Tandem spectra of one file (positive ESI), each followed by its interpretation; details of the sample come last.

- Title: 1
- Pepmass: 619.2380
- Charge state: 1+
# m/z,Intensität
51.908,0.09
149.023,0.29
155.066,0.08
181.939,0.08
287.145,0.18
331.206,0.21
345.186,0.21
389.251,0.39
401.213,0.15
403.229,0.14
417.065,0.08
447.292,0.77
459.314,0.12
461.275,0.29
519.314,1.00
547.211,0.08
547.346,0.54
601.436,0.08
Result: Ion formula probably C31H39O13+. This scan alone may not settle the call. tR 17.0 min.

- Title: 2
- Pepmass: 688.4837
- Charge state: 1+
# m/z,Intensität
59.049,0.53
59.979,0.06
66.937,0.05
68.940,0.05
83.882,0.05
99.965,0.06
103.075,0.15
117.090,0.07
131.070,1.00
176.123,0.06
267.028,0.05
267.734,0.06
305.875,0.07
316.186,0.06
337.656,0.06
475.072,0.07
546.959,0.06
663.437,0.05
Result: Fragments with one fitting formula: 131.070 C6H11O3+, 59.049 C3H7O+. Tentative formulas, best first: C33H70NO13+ 0.29. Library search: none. tR 16.8 min.

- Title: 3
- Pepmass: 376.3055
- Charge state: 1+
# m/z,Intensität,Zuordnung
83.085,0.10,C6H11+
89.060,0.19,
93.070,0.10,C7H9+
95.085,0.31,C7H11+
97.065,0.09,C6H9O+
107.085,0.25,C8H11+
109.101,0.21,C8H13+
111.080,0.03,
119.085,0.04,
121.101,0.18,C9H13+
125.096,0.07,C8H13O+
133.086,0.06,
135.117,1.00,C10H15+
149.132,0.13,C11H17+
151.097,0.28,C6H15O4+
153.128,0.23,C10H17O+
191.180,0.06,C14H23+ (loss of C6H19NO5)
209.190,0.05,
Result: Likely formula C20H38O5 ([M+NH4]+, ion C20H42NO5+). Estimated probability 0.89. tR 16.5 min.

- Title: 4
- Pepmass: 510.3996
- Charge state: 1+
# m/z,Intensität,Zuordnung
57.033,1.00,C3H5O+
59.049,0.43,C3H7O+
69.069,0.06,C5H9+
81.070,0.24,C6H9+
97.064,0.11,C6H9O+
99.080,0.45,C6H11O+
101.095,0.05,C6H13O+
109.100,0.04,C8H13+
115.075,0.62,C6H11O2+
117.091,0.18,C6H13O2+
135.116,0.04,
136.119,0.04,
149.022,0.10,
157.122,0.81,C9H17O2+
262.092,0.05,
Result: Likely formula C26H52O8 ([M+NH4]+, ion C26H56NO8+). Likely class: Organooxygen compounds. Estimated probability 0.74. tR 16.8 min.
Ranked candidates for C26H52O8 [M+NH4]+: C=CCOCC(C)OCC(C)OCC(C)OCC(C)OCC(C)OCC(C)OCC(C)OCC (in silico) (0.08); C=CCOC(C)COC(C)COC(C)COC(C)COC(C)COC(C)COC(C)COCC (in silico) (0.04); not listed (0.88)

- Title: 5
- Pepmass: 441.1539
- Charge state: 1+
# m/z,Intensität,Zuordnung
69.070,0.06,C5H9+
149.023,1.00,C8H5O3+
150.026,0.05,
189.055,0.21,C11H9O3+
217.086,0.10,C13H13O3+
235.096,0.06,C13H15O4+
383.112,0.08,C21H19O7+ (loss of C3H6O)
401.123,0.06,C21H21O8+ (loss of C3H4)
441.154,0.02,C24H25O8+ (precursor)
Result: [M+H]+ of C24H24O8; a weak lead is pharacine, O=C1OCCCCOC(=O)c2ccc(cc2)C(=O)OCCCCOC(=O)c2ccc1cc2 or something close to it. Likely class: Benzene and substituted derivatives. Estimated probability 0.51. tR 16.9 min.

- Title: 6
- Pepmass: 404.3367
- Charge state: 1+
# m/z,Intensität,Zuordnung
69.069,0.03,
83.085,0.09,C6H11+
89.059,0.11,
93.070,0.10,C7H9+
95.085,0.16,C7H11+
97.064,0.04,
107.085,0.19,C8H11+
109.101,0.14,C8H13+
121.101,0.19,C9H13+
123.116,0.04,
125.096,0.05,C8H13O+
135.117,1.00,C10H15+
136.119,0.04,
149.132,0.14,C11H17+
151.096,0.15,C6H15O4+
153.127,0.14,C10H17O+
191.179,0.09,C14H23+
209.189,0.06,C14H25O+ (loss of C8H21NO4)
Result: Ion formula probably C22H46NO5+. This scan alone may not settle the call. Estimated probability 0.72. tR 16.4 min.

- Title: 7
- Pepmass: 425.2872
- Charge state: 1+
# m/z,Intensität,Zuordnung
171.063,0.07,C6H12NaO4+
173.078,0.03,
215.089,1.00,C8H16NaO5+
216.092,0.07,
217.104,0.10,C8H18NaO5+
425.287,0.86,C22H42NaO6+ (precursor)
Result: Likely formula C22H42O6 ([M+Na]+, ion C22H42NaO6+). Estimated probability 0.76. tR 16.7 min.

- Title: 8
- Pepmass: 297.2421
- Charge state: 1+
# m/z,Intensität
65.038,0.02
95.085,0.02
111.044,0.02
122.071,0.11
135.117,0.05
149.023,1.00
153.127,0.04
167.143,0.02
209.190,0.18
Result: Likely formula C18H32O3 ([M+H]+, ion C18H33O3+). tR 16.2 min.

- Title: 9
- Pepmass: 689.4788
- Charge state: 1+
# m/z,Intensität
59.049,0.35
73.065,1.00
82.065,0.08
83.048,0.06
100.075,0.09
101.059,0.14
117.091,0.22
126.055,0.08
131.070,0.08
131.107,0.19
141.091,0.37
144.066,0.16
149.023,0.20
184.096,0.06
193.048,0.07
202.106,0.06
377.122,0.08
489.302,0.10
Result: Fragments with one fitting formula: 144.066 C6H10NO3+, 141.091 C8H13O2+, 131.107 C7H15O2+, 131.070 C6H11O3+, 126.055 C6H8NO2+, 117.091 C6H13O2+, 101.059 C5H9O2+, 82.065 C5H8N+, 73.065 C4H9O+, 59.049 C3H7O+. Formula: undetermined. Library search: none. tR 16.2 min.

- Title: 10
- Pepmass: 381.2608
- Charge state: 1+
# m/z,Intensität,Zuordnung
171.063,0.61,C6H12NaO4+
172.066,0.04,
173.078,0.11,C6H14NaO4+
381.261,1.00,C20H38NaO5+ (precursor)
Result: Ion formula probably C20H38NaO5+. Estimated probability 0.67. tR 16.3 min.

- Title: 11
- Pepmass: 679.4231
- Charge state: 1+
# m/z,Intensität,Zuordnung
149.023,0.02,C8H5O3+
313.161,0.01,C14H26NaO6+
331.135,0.01,C13H24NaO8+
331.209,0.01,C15H32NaO6+
371.205,0.05,
372.204,0.01,
389.251,0.02,
429.244,0.05,C20H38NaO8+
430.246,0.01,
447.293,0.02,
487.282,0.04,
505.331,0.02,
545.324,0.02,
563.375,0.03,C27H56NaO10+ (loss of C5H8O3)
607.397,0.01,
621.417,0.17,C30H62NaO11+ (loss of C2H2O2)
622.423,0.05,
679.422,1.00,C32H64NaO13+ (precursor)
Result: Ion formula probably C32H64NaO13+. Estimated probability 0.69. tR 15.8 min.
Ranked candidates for C32H64O13 [M+Na]+: CC(O)COC(C)COC(C)COC(C)COC(C)COC(C)COC(C)COC(C)COC(C)COC(C)COCC(=O)O (in silico) (0.14); not listed (0.86)

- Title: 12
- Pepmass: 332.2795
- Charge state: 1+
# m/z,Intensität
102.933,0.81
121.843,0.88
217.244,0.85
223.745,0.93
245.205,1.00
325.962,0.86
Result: Ion formula probably C18H38NO4+. tR 16.3 min.

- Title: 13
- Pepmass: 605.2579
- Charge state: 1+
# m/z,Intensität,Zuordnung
59.049,0.04,C3H7O+
69.070,0.06,C5H9+
149.023,1.00,C8H5O3+
150.026,0.04,
189.054,0.09,C11H9O3+
193.049,0.34,C10H9O4+
199.075,0.04,C13H11O2+
207.065,0.05,C11H11O4+
217.086,0.24,C13H13O3+
235.096,0.08,C13H15O4+
255.086,0.11,C12H15O6+
261.112,0.06,C15H17O4+
323.149,0.06,C17H23O6+
341.065,0.22,C18H13O7+
359.075,0.06,C18H15O8+
385.092,0.11,C20H17O8+
427.138,0.14,C23H23O8+ (loss of C8H18O4)
471.165,0.04,C25H27O9+ (loss of C6H14O3)
Result: Likely formula C31H40O12 ([M+H]+, ion C31H41O12+). Estimated probability 0.88. tR 17.0 min.

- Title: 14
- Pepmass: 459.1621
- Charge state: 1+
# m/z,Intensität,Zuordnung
71.085,0.03,C5H11+
117.069,0.03,C9H9+
135.080,0.04,C9H11O+
135.116,0.03,C10H15+
137.132,0.03,C10H17+
145.100,0.03,C11H13+
149.022,0.06,C8H5O3+
189.055,0.03,C11H9O3+
193.049,0.03,C10H9O4+
213.127,0.03,C15H17O+
256.974,0.03,
295.190,0.06,
321.168,0.03,
354.231,0.02,
361.159,0.03,
369.225,0.07,
373.089,0.03,C17H18NaO8+ (loss of C5H10O)
459.161,1.00,C22H28NaO9+ (precursor)
Result: Ion formula probably C22H28NaO9+. Estimated probability 0.66. tR 15.8 min.

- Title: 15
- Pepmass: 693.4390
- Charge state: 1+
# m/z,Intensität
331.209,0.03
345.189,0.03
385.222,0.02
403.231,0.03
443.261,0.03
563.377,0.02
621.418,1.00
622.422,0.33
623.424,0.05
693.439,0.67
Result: Ion formula probably C33H66NaO13+. Estimated probability 0.62. tR 16.7 min.
Ranked candidates for C33H66O13 [M+Na]+: CC(O)COC(C)COC(C)COC(C)COC(C)COC(C)COC(C)COC(C)COC(C)COC(C)COCCC(=O)O (0.49); not listed (0.51)

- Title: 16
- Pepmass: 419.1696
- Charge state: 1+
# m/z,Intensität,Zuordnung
69.070,0.31,C5H9+
99.007,0.07,C4H3O3+
149.023,1.00,C8H5O3+
150.027,0.07,
167.034,0.08,C8H7O4+
185.081,0.04,
217.086,0.42,C13H13O3+
218.089,0.05,
235.096,0.14,C13H15O4+ (loss of C9H12O4)
351.107,0.02,
419.169,0.03,C22H27O8+ (precursor)
Result: Ion formula probably C22H27O8+. Estimated probability 0.66. tR 15.8 min.

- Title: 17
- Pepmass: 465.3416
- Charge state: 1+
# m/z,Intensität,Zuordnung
57.033,1.00,C3H5O+
59.049,0.52,C3H7O+
69.069,0.09,C5H9+
75.044,0.07,C3H7O2+
81.070,0.23,C6H9+
97.064,0.14,C6H9O+
99.080,0.25,C6H11O+
101.095,0.04,C6H13O+
115.075,0.66,C6H11O2+
117.091,0.19,C6H13O2+
146.150,0.05,
149.022,0.06,C8H5O3+
157.122,0.34,C9H17O2+
170.987,0.04,
194.029,0.05,
194.855,0.05,
226.815,0.04,
348.158,0.04,
Result: Likely formula C24H48O8 ([M+H]+, ion C24H49O8+). Likely class: Organooxygen compounds. Estimated probability 0.87. tR 16.6 min.
Ranked candidates: C=CCOCC(C)OCC(C)OCC(C)OCC(C)OCC(C)OCC(C)OCC(C)O as [M+H]+ (in silico) (0.16); PPG (8), CC(O)COC(C)COC(C)COC(C)COC(C)COC(C)COC(C)COC(C)CO as [M+H-H2O]+ (0.10); not listed (0.74)

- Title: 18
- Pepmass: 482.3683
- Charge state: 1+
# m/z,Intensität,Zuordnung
57.033,1.00,C3H5O+
58.037,0.04,
59.049,0.60,C3H7O+
69.069,0.05,C5H9+
75.044,0.06,C3H7O2+
79.054,0.05,C6H7+
81.070,0.26,C6H9+
87.044,0.03,
97.065,0.17,C6H9O+
99.080,0.46,C6H11O+
100.083,0.04,
101.096,0.11,C6H13O+
115.075,0.90,C6H11O2+
116.078,0.09,
117.091,0.27,C6H13O2+
149.023,0.03,
157.122,0.79,C9H17O2+
158.126,0.06,
Result: Likely formula C24H48O8 ([M+NH4]+, ion C24H52NO8+). Likely class: Organooxygen compounds. Estimated probability 0.88. tR 16.5 min.
Ranked candidates for C24H48O8 [M+NH4]+: C=CCOCC(C)OCC(C)OCC(C)OCC(C)OCC(C)OCC(C)OCC(C)O (in silico) (0.22); not listed (0.78)

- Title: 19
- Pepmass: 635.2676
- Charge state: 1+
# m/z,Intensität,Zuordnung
149.023,0.54,C8H5O3+
157.083,0.14,C6H14NaO3+
189.054,0.17,C11H9O3+
193.049,0.26,C10H9O4+
207.065,0.12,C11H11O4+
255.084,1.00,C10H16NaO6+
256.088,0.11,
295.117,0.15,C15H19O6+
305.099,0.21,C14H18NaO6+
323.149,0.11,C17H23O6+
353.156,0.37,C16H26NaO7+
403.101,0.14,
403.172,0.46,C20H28NaO7+
421.183,0.31,C20H30NaO8+
519.184,0.34,C24H32NaO11+ (loss of C6H12O2)
563.376,0.48,
564.381,0.12,
635.268,0.16,C30H44NaO13+ (precursor)
Result: Ion formula probably C30H44NaO13+. Estimated probability 0.59. tR 15.9 min.

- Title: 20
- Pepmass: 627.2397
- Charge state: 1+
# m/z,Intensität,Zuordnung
149.023,0.14,C8H5O3+
171.006,0.02,
189.055,0.03,
193.049,0.06,C10H9O4+
217.086,0.05,C13H13O3+
227.125,0.02,
255.086,0.03,
277.068,0.02,
305.099,0.07,C14H18NaO6+
323.149,0.09,C17H23O6+
345.130,0.03,
351.180,0.04,C19H27O6+
373.161,0.03,
403.172,0.04,
511.157,1.00,C25H28NaO10+ (loss of C6H12O2)
512.161,0.25,
539.187,0.02,
627.240,0.62,C31H40NaO12+ (precursor)
Result: Likely formula C31H40O12 ([M+Na]+, ion C31H40NaO12+). Likely class: Benzene and substituted derivatives. Estimated probability 0.77. tR 17.0 min.

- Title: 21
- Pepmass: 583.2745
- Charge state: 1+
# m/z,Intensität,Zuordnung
59.049,0.11,C3H7O+
69.070,0.14,C5H9+
99.008,0.03,
117.091,0.02,
149.023,1.00,C8H5O3+
157.050,0.05,C7H9O4+
167.034,0.14,C8H7O4+
185.081,0.03,
189.055,0.12,C11H9O3+
207.065,0.40,C11H11O4+
217.086,0.14,C13H13O3+
235.097,0.46,C13H15O4+
253.107,0.08,C13H17O5+
275.128,0.08,C16H19O4+
293.139,0.21,C16H21O5+
351.181,0.37,C19H27O6+
391.139,0.09,C20H23O8+ (loss of C9H20O4)
Result: Likely formula C29H42O12 ([M+H]+, ion C29H43O12+). This ion alone may not settle the call. Estimated probability 0.88. tR 16.4 min.

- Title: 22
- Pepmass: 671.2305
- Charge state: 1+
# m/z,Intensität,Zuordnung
149.023,0.47,C8H5O3+
193.049,0.20,C10H9O4+
217.085,0.11,C13H13O3+
291.047,0.58,C12H12NaO7+
305.099,0.85,C14H18NaO6+
378.126,0.11,
389.121,1.00,C18H22NaO8+
403.173,0.96,C20H28NaO7+
425.086,0.17,C22H17O9+
431.257,0.10,C29H35O3+
483.126,0.50,
497.141,0.20,C24H26NaO10+ (loss of C8H14O4)
541.167,0.42,C26H30NaO11+ (loss of C6H10O3)
555.146,0.81,C26H28NaO12+ (loss of C6H12O2)
599.209,0.83,
600.206,0.12,
613.225,0.27,
671.230,0.58,C32H40NaO14+ (precursor)
Result: Likely formula C32H40O14 ([M+Na]+, ion C32H40NaO14+). Estimated probability 0.81. tR 16.1 min.

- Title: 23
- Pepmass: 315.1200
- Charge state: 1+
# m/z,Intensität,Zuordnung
109.101,0.01,C8H13+
111.041,0.01,C4H8NaO2+
134.850,0.01,
139.979,0.01,
159.117,0.02,C12H15+ (loss of C4H5NaO5)
171.005,0.03,
173.095,0.01,C12H13O+ (loss of C4H7NaO4)
187.111,0.02,C13H15O+ (loss of C3H5NaO4)
245.078,0.23,C12H14NaO4+ (loss of C4H6O)
255.174,0.02,
259.014,0.02,
259.058,0.04,C12H12NaO5+ (loss of C4H8)
269.100,0.03,
269.190,0.02,
287.110,0.07,
297.184,0.02,
297.223,0.03,
315.120,1.00,C16H20NaO5+ (precursor)
Result: Likely formula C16H20O5 ([M+Na]+, ion C16H20NaO5+). Likely class: Benzene and substituted derivatives. Estimated probability 0.89. tR 15.9 min.
Ranked candidates for C16H20O5 [M+Na]+: CCCCOC(=O)c1ccccc1C(=O)OCC1(C)CO1 (in silico) (0.08); 2-O-butanoyl 1-O-butyl benzene-1,2-dicarboxylate, CCCCOC(=O)c1ccccc1C(=O)OC(=O)CCC (0.07); not listed (0.85)

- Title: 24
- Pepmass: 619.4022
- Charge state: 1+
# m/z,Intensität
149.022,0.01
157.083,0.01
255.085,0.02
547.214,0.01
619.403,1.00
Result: Composition C30H60NaO11+; not identified further. This ion alone may not settle the call. tR 16.1 min.

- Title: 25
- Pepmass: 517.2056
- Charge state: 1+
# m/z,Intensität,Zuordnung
69.070,0.03,
149.023,1.00,C8H5O3+
167.033,0.05,C8H7O4+
189.054,0.18,C11H9O3+
207.065,0.54,C11H11O4+
217.086,0.06,C13H13O3+
235.095,0.03,
253.107,0.45,C13H17O5+
293.138,0.48,C16H21O5+
321.168,0.06,
355.081,0.04,C19H15O7+ (loss of C8H18O3)
373.088,0.03,
431.130,0.04,
459.161,0.06,
517.203,0.25,C27H33O10+ (precursor)
Result: Likely formula C27H32O10 ([M+H]+, ion C27H33O10+). Estimated probability 0.85. tR 15.9 min.

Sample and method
Source given for the study: environmental samples
Instrument: Q Exactive
Preparation in this study: Solid-phase extraction (PPL) of seawater and microlayer samples, then untargeted LC-MS/MS on a Q Exactive.
Setting: seaspray mesocosm
Material: filter
Extract: solid-phase extraction (PPL)
Data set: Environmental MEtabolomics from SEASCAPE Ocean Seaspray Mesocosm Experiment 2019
